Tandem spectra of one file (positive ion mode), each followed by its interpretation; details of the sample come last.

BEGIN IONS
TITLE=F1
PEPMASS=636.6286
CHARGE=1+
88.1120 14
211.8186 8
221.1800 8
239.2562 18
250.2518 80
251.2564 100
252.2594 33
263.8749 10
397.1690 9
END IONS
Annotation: Composition C41H82NO3+; not identified further. Much of the strong signal is not assigned to this ion. Observed at 1115 s. Collision energy 30.

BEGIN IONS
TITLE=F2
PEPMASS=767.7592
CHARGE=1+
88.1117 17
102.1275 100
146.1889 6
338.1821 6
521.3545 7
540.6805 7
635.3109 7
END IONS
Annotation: Low-mass fragments fit 102.1275 C6H16N+, 88.1117 C5H14N+. Observed at 1115 s. Collision energy 30.

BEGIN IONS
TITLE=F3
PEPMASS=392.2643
57.0698 11 C4H9+
71.0854 12 C5H11+
72.0881 3
88.1118 12 C5H14N+
113.0590 3
113.1330 3
149.0231 100 C8H5O3+
150.0263 35
167.0335 10 C8H7O4+
168.0374 4
END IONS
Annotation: Best ion formula, uncertain: C19H38NO7+. This ion alone may not settle the call. The spectrum may be mixed. Observed at 1115 s. Collision energy 30.

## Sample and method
Organism or sample type: Caenorhabditis elegans
Mass spectrometer: Thermo Orbitrap ID-X Tribrid
Time: day 1 adult
Method: positive mode lipidomics, C18
Material: whole worms (day 1 adults)
Medium: NGM plates with OP50, 51 mM NaCl
Genotype: wild type
Run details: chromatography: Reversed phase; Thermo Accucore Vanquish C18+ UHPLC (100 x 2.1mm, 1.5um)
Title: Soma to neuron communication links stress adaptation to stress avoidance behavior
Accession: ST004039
